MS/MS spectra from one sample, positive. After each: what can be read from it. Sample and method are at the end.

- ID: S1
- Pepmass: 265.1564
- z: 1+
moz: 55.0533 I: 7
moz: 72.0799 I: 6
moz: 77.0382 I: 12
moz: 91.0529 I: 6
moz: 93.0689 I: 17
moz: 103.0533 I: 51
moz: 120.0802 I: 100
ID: [M+H]+ of C14H20N2O3; probably Phenylalanylvaline, CC(C)C(NC(=O)C(N)Cc1ccccc1)C(=O)O or a near isomer. Confidence 0.83. RT = 132 s.
Fragment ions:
  55.0533 = C4H7+
  72.0799 = C4H10N+
  77.0382 = C6H5+
  91.0529 = C7H7+
  93.0689 = C7H9+
  103.0533 = C8H7+
  120.0802 = C8H10N+
Structure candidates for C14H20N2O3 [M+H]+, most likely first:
  Phenylalanylvaline, CC(C)C(NC(=O)C(N)Cc1ccccc1)C(=O)O (0.38)
  none of these (0.62)

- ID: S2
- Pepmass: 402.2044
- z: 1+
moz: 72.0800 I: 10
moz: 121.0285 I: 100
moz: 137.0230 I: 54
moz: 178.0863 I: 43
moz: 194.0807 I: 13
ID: Ion formula probably C21H28N3O5+. Likely class: Benzene and substituted derivatives. Confidence 0.70. RT = 130 s.
Fragment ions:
  72.0800 = C4H10N+
  121.0285 = C7H5O2+
  137.0230 = C7H5O3+
  178.0863 = C10H12NO2+
  194.0807 = C10H12NO3+

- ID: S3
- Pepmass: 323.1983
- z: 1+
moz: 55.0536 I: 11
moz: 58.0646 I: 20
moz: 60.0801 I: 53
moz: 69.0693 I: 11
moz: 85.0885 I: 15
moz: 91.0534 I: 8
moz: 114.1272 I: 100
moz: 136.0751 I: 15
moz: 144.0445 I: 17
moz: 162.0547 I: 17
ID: Ion formula probably C17H27N2O4+. Confidence 0.54. RT = 127 s.
Fragment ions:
  55.0536 = C4H7+
  58.0646 = C3H8N+
  60.0801 = C3H10N+
  69.0693 = C5H9+
  91.0534 = C7H7+
  114.1272 = C7H16N+
  136.0751 = C8H10NO+
  144.0445 = C9H6NO+
  162.0547 = C9H8NO2+

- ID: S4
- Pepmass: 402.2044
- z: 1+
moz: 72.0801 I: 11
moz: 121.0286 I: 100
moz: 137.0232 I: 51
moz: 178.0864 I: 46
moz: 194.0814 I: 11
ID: Ion formula probably C21H28N3O5+. Confidence 0.70. RT = 128 s.
Fragment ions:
  72.0801 = C4H10N+
  121.0286 = C7H5O2+
  137.0232 = C7H5O3+
  178.0864 = C10H12NO2+
  194.0814 = C10H12NO3+

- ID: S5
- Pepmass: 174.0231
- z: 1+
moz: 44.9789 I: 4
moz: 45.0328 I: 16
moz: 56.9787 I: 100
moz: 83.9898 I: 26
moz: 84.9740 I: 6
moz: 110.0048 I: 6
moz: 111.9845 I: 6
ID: [M+H]+ of C6H7NO3S, probably 2-(1-hydroxyethyl)-1,3-thiazole-4-carboxylic acid, CC(O)c1nc(C(=O)O)cs1. Likely class: Azoles. Confidence 0.72. RT = 110 s.
Fragment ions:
  44.9789 = CHS+
  45.0328 = C2H5O+
  56.9787 = C2HS+
  83.9898 = C3H2NS+ loss of C3H6O3
  84.9740 = C3HOS+ loss of C3H7NO2
  110.0048 = C5H4NS+ loss of CH2O2 + H2O
  111.9845 = C4H2NOS+ loss of C2H6O2
Structure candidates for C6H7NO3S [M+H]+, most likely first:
  2-(1-hydroxyethyl)-1,3-thiazole-4-carboxylic acid, CC(O)c1nc(C(=O)O)cs1 (0.72)
  none of these (0.28)

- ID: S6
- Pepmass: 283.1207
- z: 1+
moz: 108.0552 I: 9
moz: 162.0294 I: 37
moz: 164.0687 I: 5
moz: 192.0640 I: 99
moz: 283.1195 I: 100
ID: Ion formula probably C15H15N4O2+. Confidence 0.55. RT = 133 s.
Fragment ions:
  108.0552 = C5H6N3+
  162.0294 = C7H4N3O2+
  192.0640 = C8H8N4O2+•
  283.1195 = precursor
Structure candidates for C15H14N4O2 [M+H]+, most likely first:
  3-benzyl-1-pyrimidin-5-ylpiperazine-2,5-dione, O=C1CN(c2cncnc2)C(=O)C(Cc2ccccc2)N1 (0.14)
  O=C1NC(Cc2ccccc2)C(=O)NC1=Cc1cnc[nH]1 (0.06)
  none of these (0.80)

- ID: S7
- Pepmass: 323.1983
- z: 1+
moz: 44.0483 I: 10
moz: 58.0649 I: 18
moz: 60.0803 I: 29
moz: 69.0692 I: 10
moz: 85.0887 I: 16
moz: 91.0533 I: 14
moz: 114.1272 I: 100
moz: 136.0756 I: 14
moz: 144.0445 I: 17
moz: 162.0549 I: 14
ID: Ion formula probably C17H27N2O4+. Confidence 0.54. RT = 130 s.
Fragment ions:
  44.0483 = C2H6N+
  58.0649 = C3H8N+
  60.0803 = C3H10N+
  69.0692 = C5H9+
  91.0533 = C7H7+
  114.1272 = C7H16N+
  136.0756 = C8H10NO+
  144.0445 = C9H6NO+
  162.0549 = C9H8NO2+

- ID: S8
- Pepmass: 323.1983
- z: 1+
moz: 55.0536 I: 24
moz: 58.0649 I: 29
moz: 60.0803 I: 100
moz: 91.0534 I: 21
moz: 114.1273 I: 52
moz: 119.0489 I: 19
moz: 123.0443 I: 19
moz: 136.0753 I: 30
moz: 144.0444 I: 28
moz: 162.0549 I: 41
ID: Ion formula probably C17H27N2O4+. Confidence 0.54. RT = 125 s.
Fragment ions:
  55.0536 = C4H7+
  58.0649 = C3H8N+
  60.0803 = C3H10N+
  91.0534 = C7H7+
  114.1273 = C7H16N+
  119.0489 = C8H7O+
  123.0443 = C7H7O2+
  136.0753 = C8H10NO+
  144.0444 = C9H6NO+
  162.0549 = C9H8NO2+

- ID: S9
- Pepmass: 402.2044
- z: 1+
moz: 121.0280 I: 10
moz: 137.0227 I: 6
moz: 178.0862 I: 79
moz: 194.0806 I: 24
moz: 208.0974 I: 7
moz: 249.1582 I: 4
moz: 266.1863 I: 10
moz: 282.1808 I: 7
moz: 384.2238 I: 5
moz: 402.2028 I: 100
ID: Ion formula probably C21H28N3O5+. Confidence 0.70. RT = 132 s.
Fragment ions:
  121.0280 = C7H5O2+
  137.0227 = C7H5O3+
  178.0862 = C10H12NO2+
  194.0806 = C10H12NO3+
  208.0974 = C11H14NO3+
  249.1582 = C14H21N2O2+
  266.1863 = C14H24N3O2+
  282.1808 = C14H24N3O3+
  402.2028 = precursor

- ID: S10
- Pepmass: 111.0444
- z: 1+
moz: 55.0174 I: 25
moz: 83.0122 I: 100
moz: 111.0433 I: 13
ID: Ion formula probably C6H7O2+. Confidence 0.50. RT = 116 s.
Fragment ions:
  55.0174 = C3H3O+ loss of C3H4O
  83.0122 = C4H3O2+ loss of C2H4
  111.0433 = precursor

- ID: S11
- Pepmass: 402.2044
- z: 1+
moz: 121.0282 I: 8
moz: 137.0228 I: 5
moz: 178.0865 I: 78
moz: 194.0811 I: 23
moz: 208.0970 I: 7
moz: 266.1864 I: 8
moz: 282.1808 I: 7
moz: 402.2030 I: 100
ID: Ion formula probably C21H28N3O5+. Confidence 0.70. RT = 129 s.
Fragment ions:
  121.0282 = C7H5O2+
  137.0228 = C7H5O3+
  178.0865 = C10H12NO2+
  194.0811 = C10H12NO3+
  208.0970 = C11H14NO3+
  266.1864 = C14H24N3O2+
  282.1808 = C14H24N3O3+
  402.2030 = precursor

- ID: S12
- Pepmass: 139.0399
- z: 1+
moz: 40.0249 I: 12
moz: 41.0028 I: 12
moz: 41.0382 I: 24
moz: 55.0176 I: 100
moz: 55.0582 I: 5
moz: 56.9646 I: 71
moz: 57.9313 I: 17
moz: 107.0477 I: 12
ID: Composition C7H7O3+; not identified further. A better scan would help confirm this. Confidence 0.98. RT = 121 s.
Fragment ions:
  41.0028 = C2HO+ loss of C5H6O2
  41.0382 = C3H5+ loss of C4H2O3
  55.0176 = C3H3O+ loss of C4H4O2
Structure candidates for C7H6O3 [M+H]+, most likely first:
  C#CCOC(=O)C=CC=O (in silico) (0.11)
  none of these (0.89)

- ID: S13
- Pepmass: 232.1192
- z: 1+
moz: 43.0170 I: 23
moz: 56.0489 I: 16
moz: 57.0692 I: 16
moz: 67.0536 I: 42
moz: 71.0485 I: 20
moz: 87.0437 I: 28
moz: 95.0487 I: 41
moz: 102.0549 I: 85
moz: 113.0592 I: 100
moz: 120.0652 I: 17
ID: Likely formula C10H17NO5 ([M+H]+, ion C10H18NO5+). Confidence 0.90. RT = 131 s.
Fragment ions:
  43.0170 = C2H3O+
  56.0489 = C3H6N+
  57.0692 = C4H9+
  67.0536 = C5H7+
  71.0485 = C4H7O+
  87.0437 = C4H7O2+
  95.0487 = C6H7O+
  102.0549 = C4H8NO2+
  113.0592 = C6H9O2+
  120.0652 = C4H10NO3+
Structure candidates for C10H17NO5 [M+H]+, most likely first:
  CC(=CC(=O)N(O)CCCC(=O)O)CCO (in silico) (0.18)
  none of these (0.82)

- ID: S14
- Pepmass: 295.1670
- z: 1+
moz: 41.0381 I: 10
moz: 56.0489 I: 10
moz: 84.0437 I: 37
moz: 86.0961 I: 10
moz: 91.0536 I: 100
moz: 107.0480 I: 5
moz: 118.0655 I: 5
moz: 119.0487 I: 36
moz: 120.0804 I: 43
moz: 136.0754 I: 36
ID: [M+H]+ of C15H22N2O4; probably H-Tyr-Leu-OH, CC(C)CC(NC(=O)C(N)Cc1ccc(O)cc1)C(=O)O or a near isomer. Likely class: Carboxylic acids and derivatives. Confidence 0.82. RT = 128 s.
Fragment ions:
  41.0381 = C3H5+
  56.0489 = C3H6N+
  84.0437 = C4H6NO+
  86.0961 = C5H12N+
  91.0536 = C7H7+
  107.0480 = C7H7O+
  118.0655 = C8H8N+
  119.0487 = C8H7O+
  120.0804 = C8H10N+
  136.0754 = C8H10NO+
Structure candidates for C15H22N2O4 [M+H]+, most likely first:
  H-Tyr-Leu-OH, CC(C)CC(NC(=O)C(N)Cc1ccc(O)cc1)C(=O)O (0.36)
  none of these (0.64)

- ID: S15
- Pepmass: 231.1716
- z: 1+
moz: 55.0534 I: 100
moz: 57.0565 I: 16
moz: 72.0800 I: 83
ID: Tentatively Valylleucine, CC(C)CC(NC(=O)C(N)C(C)C)C(=O)O or a related isomer (C11H22N2O3, [M+H]+). Likely class: Carboxylic acids and derivatives. Confidence 0.60. RT = 123 s.
Fragment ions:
  55.0534 = C4H7+
  72.0800 = C4H10N+
Structure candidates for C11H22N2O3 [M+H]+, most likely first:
  Valylleucine, CC(C)CC(NC(=O)C(N)C(C)C)C(=O)O (0.60)
  ValylIsoleucine, CCC(C)C(NC(=O)C(N)C(C)C)C(=O)O (0.04)
  none of these (0.36)

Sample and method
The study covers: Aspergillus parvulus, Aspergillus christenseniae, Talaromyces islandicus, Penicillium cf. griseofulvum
Acquired on: 6545 Q-TOF LC/MS
Data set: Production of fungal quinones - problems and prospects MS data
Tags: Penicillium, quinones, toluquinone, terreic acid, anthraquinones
